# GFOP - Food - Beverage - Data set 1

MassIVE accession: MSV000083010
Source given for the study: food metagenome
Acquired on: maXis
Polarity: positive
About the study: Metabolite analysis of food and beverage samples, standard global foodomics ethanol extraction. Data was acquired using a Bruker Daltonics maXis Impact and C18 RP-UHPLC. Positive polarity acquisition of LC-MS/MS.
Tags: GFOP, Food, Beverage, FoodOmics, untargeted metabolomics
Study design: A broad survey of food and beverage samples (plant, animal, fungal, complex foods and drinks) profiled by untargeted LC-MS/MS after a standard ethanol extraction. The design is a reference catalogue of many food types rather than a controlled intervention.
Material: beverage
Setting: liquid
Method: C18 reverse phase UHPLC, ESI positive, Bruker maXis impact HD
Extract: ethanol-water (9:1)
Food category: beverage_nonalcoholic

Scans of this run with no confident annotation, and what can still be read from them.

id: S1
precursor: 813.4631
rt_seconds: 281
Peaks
615.392 [8] = C36H55O8+, 458.371 [42]
457.368 [85] = C30H49O3+, 441.364 [7]
440.365 [39] = C30H48O2+•, 439.358 [100] = C30H47O2+
422.350 [25], 421.347 [59] = C30H45O+
409.346 [8], 399.329 [7] = C27H43O2+
381.326 [9], 331.268 [10]
291.229 [10], 273.220 [7]
263.205 [11], 245.189 [12]
229.196 [8] = C17H25+, 219.174 [19] = C15H23O+
207.177 [15], 205.159 [8] = C14H21O+
203.183 [16], 201.166 [13] = C15H21+
195.177 [10], 193.157 [8]
189.166 [12], 177.162 [8]
177.042 [8], 175.151 [10]
163.061 [30] = C6H11O5+, 159.030 [25] = C6H7O5+
149.133 [19] = C11H17+, 145.048 [16]
141.020 [52] = C6H5O4+, 135.117 [9] = C10H15+
127.041 [14], 121.101 [8] = C9H13+
Result: [M+H]+ of C42H68O15; a weak lead is Kudzusaponin SA1, CC1(C)CC2C3=CCC4C5(C)CCC(OC6OC(C(=O)O)C(O)C(O)C6OC6OC(CO)C(O)C(O)C6O)C(C)(CO)C5CCC4(C)C3(C)CCC2(C)C(O)C1O or something close to it.
Ranked candidates for C42H68O15 [M+H]+: Kudzusaponin SA1, CC1(C)CC2C3=CCC4C5(C)CCC(OC6OC(C(=O)O)C(O)C(O)C6OC6OC(CO)C(O)C(O)C6O)C(C)(CO)C5CCC4(C)C3(C)CCC2(C)C(O)C1O 0.35; CC1(CO)CCC2(CO)C(O)CC3(C)C(=CCC4C5(C)CCC(OC6OC(C(=O)O)C(O)C(OC7OC(CO)C(O)C(O)C7O)C6O)C(C)(C)C5CCC43C)C2C1 0.04; CC1(CO)CC(O)C2(C)CCC3(C)C(=CCC4C5(C)CCC(OC6OC(C(=O)O)C(O)C(O)C6OC6OC(CO)C(O)C(O)C6O)C(C)(CO)C5CCC43C)C2C1 0.04; none of these 0.57

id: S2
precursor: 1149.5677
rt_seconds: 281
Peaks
615.387 [5], 597.379 [4]
535.382 [3], 458.371 [9]
457.369 [26] = C30H49O3+, 441.365 [3]
440.362 [14], 439.359 [50] = C30H47O2+
423.361 [4], 422.350 [11]
421.347 [38] = C30H45O+, 403.338 [4]
337.114 [10] = C13H21O10+, 319.102 [8]
301.094 [7] = C13H17O8+, 283.081 [6] = C13H15O7+
247.081 [9], 241.071 [8] = C11H13O6+
233.190 [3], 223.061 [4]
206.076 [10], 205.071 [100] = C8H13O6+
188.064 [3], 187.060 [40] = C8H11O5+
177.165 [3], 177.039 [3]
169.051 [12] = C8H9O4+, 163.061 [10] = C6H11O5+
159.030 [6] = C6H7O5+, 149.133 [3]
145.050 [13] = C6H9O4+, 141.018 [14] = C6H5O4+
127.040 [14] = C6H7O3+, 109.029 [7] = C6H5O2+
97.029 [4], 85.030 [4]
Result: [M+H]+ of C55H88O25; a weak lead is CC(=O)OC1C(OC2OC(C)C(O)C(O)C2O)C(C)(C)CC2C3=CCC4C5(C)CCC(OC6OC(C(=O)O)C(O)C(OC7OC(CO)C(O)C7O)C6OC6OC(CO)C(O)C(O)C6O)C(C)(C)C5CCC4(C)C3(C)CC(O)C21CO or something close to it.

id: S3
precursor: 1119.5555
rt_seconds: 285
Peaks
633.398 [5], 615.392 [9]
597.375 [7], 458.378 [8]
457.369 [32] = C30H49O3+, 441.356 [6] = C33H45+
440.362 [15], 439.358 [71] = C30H47O2+
424.366 [6], 423.359 [22]
422.355 [12] = C30H46O+•, 421.347 [36] = C30H45O+
405.354 [4] = C30H45+, 381.317 [5] = C27H41O+
337.115 [9] = C13H21O10+, 319.102 [7] = C13H19O9+
301.091 [8], 283.083 [4] = C13H15O7+
247.082 [10] = C10H15O7+, 223.065 [7]
217.070 [7], 206.074 [14]
205.160 [6] = C14H21O+, 205.072 [100] = C8H13O6+
189.168 [5], 187.059 [35]
177.166 [4], 169.051 [14] = C8H9O4+
159.027 [6], 145.051 [14] = C6H9O4+
141.018 [12], 133.049 [6] = C5H9O4+
127.039 [12] = C6H7O3+, 115.041 [5]
109.031 [8], 103.040 [4] = C4H7O3+
Result: Likely formula C54H86O24 ([M+H]+, ion C54H87O24+).

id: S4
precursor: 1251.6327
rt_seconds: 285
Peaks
617.407 [6], 600.396 [9]
599.397 [18], 582.388 [3]
581.384 [8], 442.376 [18]
441.374 [56] = C30H49O2+, 425.369 [7]
424.366 [31], 423.363 [100] = C30H47O+
406.356 [5], 405.354 [21] = C30H45+
339.094 [6] = C12H19O11+, 323.096 [5]
321.082 [8] = C12H17O10+, 309.118 [23] = C12H21O9+
305.089 [8] = C12H17O9+, 293.122 [5]
287.076 [5], 273.097 [12] = C12H17O7+
255.087 [5] = C12H15O6+, 217.195 [10] = C16H25+
205.161 [5], 203.181 [9] = C15H23+
201.164 [4], 177.166 [4]
177.039 [5], 163.061 [22] = C6H11O5+
159.030 [9] = C6H7O5+, 147.066 [44] = C6H11O4+
145.051 [20] = C6H9O4+, 141.019 [9] = C6H5O4+
129.056 [16] = C6H9O3+, 127.038 [4]
111.045 [4], 85.030 [6]
Result: [M+H]+ of C60H98O27; a weak lead is CC1OC(OC2C(OC3C(OC4C(O)C(C(=O)O)OC(OC5CCC6(C)C(CCC7(C)C6CC=C6C8CC(C)(C)CCC8(CO)C(O)CC67C)C5(C)C)C4OC4OC(CO)C(O)C(O)C4O)OC(CO)C(O)C3O)OC(C)C(O)C2O)C(O)C(O)C1O or something close to it.

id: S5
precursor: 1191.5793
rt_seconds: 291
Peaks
597.393 [2], 458.379 [2]
457.371 [7] = C30H49O3+, 440.364 [4]
439.356 [12], 422.355 [4]
421.347 [7] = C30H45O+, 381.134 [3]
380.130 [13], 379.124 [75] = C15H23O11+
343.100 [5], 248.085 [6]
247.082 [50] = C10H15O7+, 229.071 [16] = C10H13O6+
207.077 [3], 206.076 [9]
205.072 [100] = C8H13O6+, 188.063 [6]
187.061 [71] = C8H11O5+, 177.044 [3]
176.065 [7], 175.061 [72] = C7H11O5+
169.050 [9] = C8H9O4+, 163.061 [6] = C6H11O5+
159.031 [3], 158.056 [3]
157.051 [20] = C7H9O4+, 145.049 [16]
141.018 [14] = C6H5O4+, 139.040 [2]
133.051 [3], 127.040 [28] = C6H7O3+
115.040 [4] = C5H7O3+, 109.030 [7] = C6H5O2+
97.029 [6] = C5H5O2+, 85.029 [4] = C4H5O2+
Result: Best ion formula, uncertain: C57H91O26+.

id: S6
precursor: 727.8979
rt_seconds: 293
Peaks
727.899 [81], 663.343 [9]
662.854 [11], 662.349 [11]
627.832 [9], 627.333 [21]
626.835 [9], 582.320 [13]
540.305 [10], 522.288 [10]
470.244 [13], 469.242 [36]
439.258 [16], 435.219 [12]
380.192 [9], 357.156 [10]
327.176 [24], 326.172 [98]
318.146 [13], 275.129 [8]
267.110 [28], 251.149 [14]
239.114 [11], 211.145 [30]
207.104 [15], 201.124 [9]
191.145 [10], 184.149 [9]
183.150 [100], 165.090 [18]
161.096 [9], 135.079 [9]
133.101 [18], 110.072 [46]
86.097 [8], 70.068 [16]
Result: Fragments with one fitting formula: 133.101 C10H13+, 86.097 C5H12N+. No formula scored well. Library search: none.

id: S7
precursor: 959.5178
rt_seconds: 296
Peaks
615.391 [11] = C36H55O8+, 597.382 [5] = C36H53O7+
458.374 [19], 457.370 [60] = C30H49O3+
441.367 [7], 440.361 [29]
439.358 [100] = C30H47O2+, 427.357 [8] = C29H47O2+
423.360 [5], 422.348 [11]
421.348 [34] = C30H45O+, 409.346 [5]
399.327 [5] = C27H43O2+, 381.316 [7] = C27H41O+
305.087 [5] = C12H17O9+, 233.190 [8] = C16H25O+
221.191 [5] = C15H25O+, 221.154 [6] = C14H21O2+
219.176 [8] = C15H23O+, 217.197 [6] = C16H25+
215.180 [7] = C16H23+, 207.177 [6]
205.160 [7] = C14H21O+, 203.180 [8] = C15H23+
201.166 [5] = C15H21+, 189.165 [9] = C14H21+
177.164 [4] = C13H21+, 175.148 [5]
163.062 [9] = C6H11O5+, 161.134 [5] = C12H17+
159.030 [8] = C6H7O5+, 149.135 [5]
147.067 [14] = C6H11O4+, 141.019 [17] = C6H5O4+
129.055 [10] = C6H9O3+, 109.102 [5] = C8H13+
Result: [M+H]+ of C48H78O19; a weak lead is CC1OC(OC2C(OC3C(OC4CCC5(C)C(CCC6(C)C5CC=C5C7CC(C)(CO)CC(O)C7(C)CCC56C)C4(C)CO)OC(C(=O)O)C(O)C3O)OC(CO)C(O)C2O)C(O)C(O)C1O or something close to it.
Ranked candidates for C48H78O19 [M+H]+: CC1OC(OC2C(OC3C(OC4CCC5(C)C(CCC6(C)C5CC=C5C7CC(C)(CO)CC(O)C7(C)CCC56C)C4(C)CO)OC(C(=O)O)C(O)C3O)OC(CO)C(O)C2O)C(O)C(O)C1O 0.26; soyasaponin A3, CC1OC(OC2C(OC3C(OC4CCC5(C)C(CCC6(C)C5CC=C5C7CC(C)(C)C(O)C(O)C7(C)CCC56C)C4(C)CO)OC(C(=O)O)C(O)C3O)OC(CO)C(O)C2O)C(O)C(O)C1O 0.11; CC1OC(OC2C(OC3C(OC4CCC5(C)C(CCC6(C)C5CC=C5C7CC(C)(CO)C(C)C(O)C7(C)CCC56C)C4CO)OC(C(=O)O)C(O)C3O)OC(CO)C(O)C2O)C(O)C(O)C1O 0.05; none of these 0.58

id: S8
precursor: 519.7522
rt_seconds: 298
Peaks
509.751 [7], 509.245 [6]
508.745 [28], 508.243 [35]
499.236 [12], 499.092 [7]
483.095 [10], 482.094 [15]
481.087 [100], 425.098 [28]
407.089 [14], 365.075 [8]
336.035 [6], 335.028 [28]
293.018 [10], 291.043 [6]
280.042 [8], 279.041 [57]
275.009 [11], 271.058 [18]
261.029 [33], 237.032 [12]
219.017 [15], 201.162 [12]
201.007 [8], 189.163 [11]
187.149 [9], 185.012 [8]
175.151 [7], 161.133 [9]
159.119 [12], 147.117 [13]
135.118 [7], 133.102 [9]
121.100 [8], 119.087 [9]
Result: Fragments with one fitting formula: 161.133 C12H17+, 147.117 C11H15+, 135.118 C10H15+, 133.102 C10H13+, 119.087 C9H11+. No formula scored well. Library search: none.

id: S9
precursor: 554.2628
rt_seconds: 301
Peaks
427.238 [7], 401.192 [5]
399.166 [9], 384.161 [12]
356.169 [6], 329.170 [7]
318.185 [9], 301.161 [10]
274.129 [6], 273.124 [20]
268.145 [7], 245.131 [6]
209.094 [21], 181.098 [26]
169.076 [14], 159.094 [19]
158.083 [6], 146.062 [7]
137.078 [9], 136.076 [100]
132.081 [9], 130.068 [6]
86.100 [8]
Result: Fragments with one fitting formula: 158.083 C7H12NO3+, 132.081 C9H10N+. No formula scored well. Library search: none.

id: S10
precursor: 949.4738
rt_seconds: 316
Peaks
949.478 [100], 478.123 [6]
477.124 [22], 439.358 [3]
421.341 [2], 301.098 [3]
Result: Likely formula C47H74O18 ([M+Na]+, ion C47H74NaO18+). This ion alone may not settle the call.

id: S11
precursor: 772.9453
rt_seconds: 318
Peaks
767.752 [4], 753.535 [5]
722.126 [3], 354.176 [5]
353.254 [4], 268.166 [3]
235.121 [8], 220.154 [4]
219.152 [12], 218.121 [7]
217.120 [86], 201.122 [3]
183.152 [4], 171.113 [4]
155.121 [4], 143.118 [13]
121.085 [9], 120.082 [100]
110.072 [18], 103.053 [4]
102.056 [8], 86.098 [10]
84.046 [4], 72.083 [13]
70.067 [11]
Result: Fragments with one fitting formula: 120.082 C8H10N+, 102.056 C4H8NO2+. Commonly read as 120.082 (phenylalanine immonium), though other structures fit. No formula scored well. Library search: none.

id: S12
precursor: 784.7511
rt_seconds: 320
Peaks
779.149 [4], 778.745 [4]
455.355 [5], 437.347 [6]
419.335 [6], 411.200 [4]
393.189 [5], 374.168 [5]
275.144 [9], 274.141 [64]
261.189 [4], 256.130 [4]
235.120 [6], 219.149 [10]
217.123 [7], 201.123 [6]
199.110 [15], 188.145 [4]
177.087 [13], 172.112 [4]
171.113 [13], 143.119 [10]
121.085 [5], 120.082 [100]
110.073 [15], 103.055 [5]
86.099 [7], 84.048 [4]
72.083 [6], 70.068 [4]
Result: Fragments with one fitting formula: 143.119 C7H15N2O+, 120.082 C8H10N+. Commonly read as 120.082 (phenylalanine immonium), though other structures fit. No formula scored well. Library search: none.

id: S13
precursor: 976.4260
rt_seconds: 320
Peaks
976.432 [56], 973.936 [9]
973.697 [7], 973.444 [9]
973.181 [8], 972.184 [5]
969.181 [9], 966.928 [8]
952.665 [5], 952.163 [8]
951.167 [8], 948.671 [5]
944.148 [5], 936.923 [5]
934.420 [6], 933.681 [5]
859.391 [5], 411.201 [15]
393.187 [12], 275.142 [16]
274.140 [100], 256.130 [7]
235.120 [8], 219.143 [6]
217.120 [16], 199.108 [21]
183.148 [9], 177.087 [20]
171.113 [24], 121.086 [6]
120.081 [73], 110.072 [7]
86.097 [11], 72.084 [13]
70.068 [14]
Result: Fragments with one fitting formula: 120.081 C8H10N+, 86.097 C5H12N+. Commonly read as 120.081 (phenylalanine immonium), though other structures fit. No formula scored well. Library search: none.

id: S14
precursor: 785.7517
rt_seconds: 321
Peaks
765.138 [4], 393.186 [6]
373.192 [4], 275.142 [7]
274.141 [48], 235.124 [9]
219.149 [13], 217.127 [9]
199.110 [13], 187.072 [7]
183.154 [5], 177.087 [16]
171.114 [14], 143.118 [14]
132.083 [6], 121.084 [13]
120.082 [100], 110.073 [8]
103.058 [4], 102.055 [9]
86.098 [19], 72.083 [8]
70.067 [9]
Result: Fragments with one fitting formula: 171.114 C8H15N2O2+, 120.082 C8H10N+, 102.055 C4H8NO2+, 86.098 C5H12N+. Commonly read as 120.082 (phenylalanine immonium), 86.098 (leucine or isoleucine immonium), though other structures fit. No formula scored well. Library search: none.

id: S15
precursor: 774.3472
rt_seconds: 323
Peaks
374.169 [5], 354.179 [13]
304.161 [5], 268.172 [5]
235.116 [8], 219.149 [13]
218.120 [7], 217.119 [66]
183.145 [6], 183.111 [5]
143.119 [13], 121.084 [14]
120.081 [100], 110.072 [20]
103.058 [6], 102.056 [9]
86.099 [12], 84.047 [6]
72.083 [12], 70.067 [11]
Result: Fragments with one fitting formula: 143.119 C7H15N2O+, 120.081 C8H10N+, 110.072 C5H8N3+, 102.056 C4H8NO2+. Commonly read as 120.081 (phenylalanine immonium), 110.072 (histidine immonium), though other structures fit. No formula scored well. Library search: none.

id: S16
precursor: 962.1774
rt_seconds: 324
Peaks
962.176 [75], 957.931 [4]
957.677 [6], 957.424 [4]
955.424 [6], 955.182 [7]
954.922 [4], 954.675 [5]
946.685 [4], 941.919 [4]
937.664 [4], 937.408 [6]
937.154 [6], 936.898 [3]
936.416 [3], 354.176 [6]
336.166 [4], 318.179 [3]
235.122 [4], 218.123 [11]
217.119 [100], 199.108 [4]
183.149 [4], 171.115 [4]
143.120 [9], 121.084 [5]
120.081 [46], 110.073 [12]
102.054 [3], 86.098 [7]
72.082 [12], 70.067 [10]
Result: Fragments with one fitting formula: 120.081 C8H10N+, 86.098 C5H12N+. Commonly read as 120.081 (phenylalanine immonium), though other structures fit. No formula scored well. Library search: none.
